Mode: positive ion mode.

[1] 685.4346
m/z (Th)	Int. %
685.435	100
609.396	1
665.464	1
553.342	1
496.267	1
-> Ion formula probably C42H63NaO4P+. Another ion of the same compound would help confirm this. tR 11.8 min.

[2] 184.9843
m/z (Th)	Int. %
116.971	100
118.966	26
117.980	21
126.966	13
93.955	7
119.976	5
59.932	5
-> Likely inorganic or metal-containing ion. Estimated probability 0.80. tR 12.9 min.

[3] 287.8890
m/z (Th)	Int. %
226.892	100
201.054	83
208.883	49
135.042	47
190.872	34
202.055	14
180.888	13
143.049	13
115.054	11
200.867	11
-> Unknown. tR 13.4 min.

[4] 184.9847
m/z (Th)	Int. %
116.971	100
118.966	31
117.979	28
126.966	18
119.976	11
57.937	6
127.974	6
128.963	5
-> Likely inorganic or metal-containing ion. Estimated probability 0.80. tR 11.3 min.

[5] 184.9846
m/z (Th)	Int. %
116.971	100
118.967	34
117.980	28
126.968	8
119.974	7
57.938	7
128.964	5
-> Likely inorganic or metal-containing ion. Estimated probability 0.80. tR 11.8 min.

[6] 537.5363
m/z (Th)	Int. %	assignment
282.278	100	C18H36NO+
299.305	28	C18H39N2O+
283.281	25
281.293	18
300.308	6
537.535	5	C34H69N2O2+ (precursor)
-> Tentatively N-[2-(hexadecanoylamino)ethyl]hexadecanamide, CCCCCCCCCCCCCCCC(=O)NCCNC(=O)CCCCCCCCCCCCCCC or a related isomer (C34H68N2O2, [M+H]+). Likely class: Fatty Acyls. This scan alone may not settle the call. Estimated probability 0.60. tR 11.9 min.
Candidates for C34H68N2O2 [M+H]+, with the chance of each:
- N-[2-(hexadecanoylamino)ethyl]hexadecanamide, CCCCCCCCCCCCCCCC(=O)NCCNC(=O)CCCCCCCCCCCCCCC (0.60)
- something else (0.40)

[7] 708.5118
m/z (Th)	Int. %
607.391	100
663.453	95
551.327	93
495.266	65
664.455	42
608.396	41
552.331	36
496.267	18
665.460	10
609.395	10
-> Tentative formulas, best first: C44H71NO4P+ (score 0.13, explains 62%). Precursor loses C2H7N to 663.453. tR 11.8 min.

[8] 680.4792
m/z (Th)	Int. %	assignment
551.328	100	C34H48O4P+
607.391	94	C38H56O4P+
495.266	80	C30H40O4P+
663.453	67	C42H64O4P+
608.395	42
552.331	37
496.271	31
664.457	27
439.202	14	C26H32O4P+
609.402	10
-> [M+NH4]+ of C42H63O4P, probably Tris(2,4-di-tert-butylphenyl)phosphate, CC(C)(C)c1ccc(OP(=O)(Oc2ccc(C(C)(C)C)cc2C(C)(C)C)Oc2ccc(C(C)(C)C)cc2C(C)(C)C)c(C(C)(C)C)c1. Likely class: Organic phosphoric acids and derivatives. Estimated probability 0.84. tR 11.8 min.
Candidates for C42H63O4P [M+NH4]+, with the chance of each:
- Tris(2,4-di-tert-butylphenyl)phosphate, CC(C)(C)c1ccc(OP(=O)(Oc2ccc(C(C)(C)C)cc2C(C)(C)C)Oc2ccc(C(C)(C)C)cc2C(C)(C)C)c(C(C)(C)C)c1 (0.84)
- something else (0.16)

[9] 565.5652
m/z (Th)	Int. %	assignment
282.278	100	C18H36NO+
310.311	91	C20H40NO+
299.304	25	C18H39N2O+
327.335	23	C20H43N2O+
283.282	22
281.296	19
311.314	19
309.326	18	C20H41N2+
328.337	11
565.567	9	C36H73N2O2+ (precursor)
-> [M+H]+ of C36H72N2O2; probably N-[2-(hexadecanoylamino)ethyl]octadecanamide, CCCCCCCCCCCCCCCCCC(=O)NCCNC(=O)CCCCCCCCCCCCCCC or a near isomer. Estimated probability 0.73. tR 13.1 min.
Candidates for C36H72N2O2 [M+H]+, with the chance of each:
- N-[2-(hexadecanoylamino)ethyl]octadecanamide, CCCCCCCCCCCCCCCCCC(=O)NCCNC(=O)CCCCCCCCCCCCCCC (0.73)
- something else (0.27)

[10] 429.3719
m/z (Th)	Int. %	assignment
165.091	100	C10H13O2+
205.120	16
191.109	12
149.095	11	C10H13O+
163.109	10
177.092	9
429.371	9	C29H49O2+ (precursor)
427.338	8
166.094	7
233.154	7
-> Composition C29H49O2+; not identified further. Likely class: Prenol lipids. This scan alone may not settle the call. Estimated probability 0.93. tR 11.2 min.
Candidates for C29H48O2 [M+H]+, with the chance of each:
- C=C(C)CCCC(C)CCCC(C)CCCC1(C)CCc2c(C)c(O)c(C)c(C)c2O1 (0.30)
- C=C(C)C(CCC(C)CCCC(C)C)CCC1(C)CCc2c(C)c(O)c(C)c(C)c2O1 (0.03)
- something else (0.67)

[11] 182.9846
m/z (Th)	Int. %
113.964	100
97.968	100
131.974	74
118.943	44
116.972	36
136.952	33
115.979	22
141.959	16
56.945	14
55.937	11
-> Likely inorganic or metal-containing ion. Estimated probability 0.80. tR 13.4 min.

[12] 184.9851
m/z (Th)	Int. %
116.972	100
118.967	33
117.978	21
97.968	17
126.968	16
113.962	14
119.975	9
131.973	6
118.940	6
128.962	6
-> Likely inorganic or metal-containing ion. Estimated probability 0.80. tR 13.3 min.

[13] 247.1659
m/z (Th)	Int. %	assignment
124.086	100	C6H10N3+
148.086	28	C8H10N3+
165.113	10	C8H13N4+
125.089	5
107.060	5	C6H7N2+
149.090	4
83.059	3
-> Ion formula probably C12H19N6+. Estimated probability 0.74. tR 13.1 min.

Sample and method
Source given for the study: food metagenome
Acquired on: maXis
Preparation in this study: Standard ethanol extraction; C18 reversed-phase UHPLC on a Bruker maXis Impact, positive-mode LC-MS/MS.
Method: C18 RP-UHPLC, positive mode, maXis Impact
Extract: ethanol
Data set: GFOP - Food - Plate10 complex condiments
